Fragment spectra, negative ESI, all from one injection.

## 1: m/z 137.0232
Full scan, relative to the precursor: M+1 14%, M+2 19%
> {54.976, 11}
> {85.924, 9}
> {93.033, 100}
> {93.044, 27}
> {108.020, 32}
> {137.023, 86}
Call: Neutral losses: CO2 to 93.033. No confident formula. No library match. tR 2119 s. CE 21.5.

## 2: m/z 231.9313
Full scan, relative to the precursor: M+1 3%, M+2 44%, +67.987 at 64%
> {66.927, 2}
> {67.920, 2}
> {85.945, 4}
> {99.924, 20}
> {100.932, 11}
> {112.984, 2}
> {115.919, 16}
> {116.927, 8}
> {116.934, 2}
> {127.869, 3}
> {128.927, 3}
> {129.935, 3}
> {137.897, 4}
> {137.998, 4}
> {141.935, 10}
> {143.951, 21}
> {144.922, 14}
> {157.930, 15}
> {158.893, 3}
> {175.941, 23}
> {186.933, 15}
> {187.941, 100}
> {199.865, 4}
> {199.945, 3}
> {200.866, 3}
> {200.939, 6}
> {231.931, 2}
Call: Likely inorganic or metal-containing ion. (p = 0.80). tR 2119 s. CE 21.5.

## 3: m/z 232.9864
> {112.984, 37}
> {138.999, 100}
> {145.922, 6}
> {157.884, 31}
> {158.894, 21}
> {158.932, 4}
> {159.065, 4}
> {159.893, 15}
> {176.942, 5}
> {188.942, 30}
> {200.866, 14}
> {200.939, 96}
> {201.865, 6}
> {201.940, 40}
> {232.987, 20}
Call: Likely inorganic or metal-containing ion. (p = 0.80) The spectrum may be mixed. tR 2114 s. CE 21.5.

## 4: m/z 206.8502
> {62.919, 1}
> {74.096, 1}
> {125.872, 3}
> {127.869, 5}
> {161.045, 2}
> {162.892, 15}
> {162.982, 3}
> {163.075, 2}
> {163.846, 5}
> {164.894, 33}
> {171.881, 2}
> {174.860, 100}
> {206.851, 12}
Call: Likely inorganic or metal-containing ion. (p = 0.80) The spectrum may be mixed. tR 2119 s. CE 21.5.

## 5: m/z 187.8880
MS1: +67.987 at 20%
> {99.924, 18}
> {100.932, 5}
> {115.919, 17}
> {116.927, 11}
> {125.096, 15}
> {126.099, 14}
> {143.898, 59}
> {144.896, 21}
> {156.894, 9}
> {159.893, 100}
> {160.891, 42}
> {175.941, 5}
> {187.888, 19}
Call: Likely inorganic or metal-containing ion. (p = 0.80). tR 2118 s. CE 21.5.

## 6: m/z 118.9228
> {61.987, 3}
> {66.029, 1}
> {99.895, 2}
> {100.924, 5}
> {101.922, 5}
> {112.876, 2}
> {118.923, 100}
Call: Likely inorganic or metal-containing ion. (p = 0.65) The spectrum may be mixed. tR 2116 s. CE 21.5.

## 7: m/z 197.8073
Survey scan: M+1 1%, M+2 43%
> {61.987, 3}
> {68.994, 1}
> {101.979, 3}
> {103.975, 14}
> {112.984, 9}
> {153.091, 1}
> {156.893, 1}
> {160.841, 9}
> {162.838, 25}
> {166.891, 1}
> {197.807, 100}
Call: Likely inorganic or metal-containing ion. (p = 0.80). tR 2117 s. CE 21.5.

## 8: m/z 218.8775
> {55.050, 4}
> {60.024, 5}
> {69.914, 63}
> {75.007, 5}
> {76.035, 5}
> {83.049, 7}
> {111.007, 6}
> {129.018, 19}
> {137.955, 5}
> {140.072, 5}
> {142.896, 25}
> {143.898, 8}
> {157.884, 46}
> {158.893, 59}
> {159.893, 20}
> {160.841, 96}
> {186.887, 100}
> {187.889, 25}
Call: Likely inorganic or metal-containing ion. (p = 0.80) The spectrum may be mixed. tR 2118 s. CE 21.5.

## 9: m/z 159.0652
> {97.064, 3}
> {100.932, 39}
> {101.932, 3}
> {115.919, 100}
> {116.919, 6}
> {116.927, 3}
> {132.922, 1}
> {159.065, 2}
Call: Likely inorganic or metal-containing ion. (p = 0.80) The spectrum may be mixed. tR 2117 s. CE 21.5.

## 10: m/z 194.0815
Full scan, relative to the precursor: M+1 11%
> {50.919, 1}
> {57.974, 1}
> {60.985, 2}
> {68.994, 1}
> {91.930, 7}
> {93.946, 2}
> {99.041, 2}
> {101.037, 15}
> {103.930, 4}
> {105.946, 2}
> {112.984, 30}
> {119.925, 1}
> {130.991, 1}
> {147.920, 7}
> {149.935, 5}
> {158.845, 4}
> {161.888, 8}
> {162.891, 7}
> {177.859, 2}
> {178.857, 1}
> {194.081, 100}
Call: Likely inorganic or metal-containing ion. This scan alone may not settle the call. (p = 0.78). tR 2118 s. CE 21.5.

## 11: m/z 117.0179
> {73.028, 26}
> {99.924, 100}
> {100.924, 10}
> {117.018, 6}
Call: Likely inorganic or metal-containing ion. (p = 0.80) The spectrum may be mixed. tR 2117 s. CE 21.5.

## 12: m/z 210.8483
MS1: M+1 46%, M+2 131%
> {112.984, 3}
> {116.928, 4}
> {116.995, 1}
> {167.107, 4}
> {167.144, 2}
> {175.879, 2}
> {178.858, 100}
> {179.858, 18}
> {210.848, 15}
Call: Likely inorganic or metal-containing ion. (p = 0.80). tR 2115 s. CE 21.5.

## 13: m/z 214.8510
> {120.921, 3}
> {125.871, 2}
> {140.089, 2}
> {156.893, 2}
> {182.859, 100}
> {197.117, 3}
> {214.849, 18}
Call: Likely inorganic or metal-containing ion. (p = 0.80) The spectrum may be mixed. tR 2115 s. CE 21.5.

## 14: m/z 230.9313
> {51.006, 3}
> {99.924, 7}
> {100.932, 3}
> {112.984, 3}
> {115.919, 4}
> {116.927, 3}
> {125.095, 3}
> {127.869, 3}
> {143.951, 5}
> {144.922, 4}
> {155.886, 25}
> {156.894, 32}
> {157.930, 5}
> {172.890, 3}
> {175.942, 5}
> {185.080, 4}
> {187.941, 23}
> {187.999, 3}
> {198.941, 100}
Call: Likely inorganic or metal-containing ion. (p = 0.80). tR 2113 s. CE 21.5.

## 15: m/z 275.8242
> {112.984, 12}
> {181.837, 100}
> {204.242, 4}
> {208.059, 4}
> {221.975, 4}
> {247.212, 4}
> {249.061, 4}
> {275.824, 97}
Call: Likely inorganic or metal-containing ion. This scan alone may not settle the call. (p = 0.78). tR 2118 s. CE 21.5.

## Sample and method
Organism: Solanum lycopersicum
Acquired on: Thermo Q Exactive Plus Orbitrap
Run details: material: roots; extract: isopropanol/chloroform/methanol lipid extraction; strain: Moneymaker; method: C30 reversed phase, negative mode; treatment: hypoxia (48 h waterlogging)
Study: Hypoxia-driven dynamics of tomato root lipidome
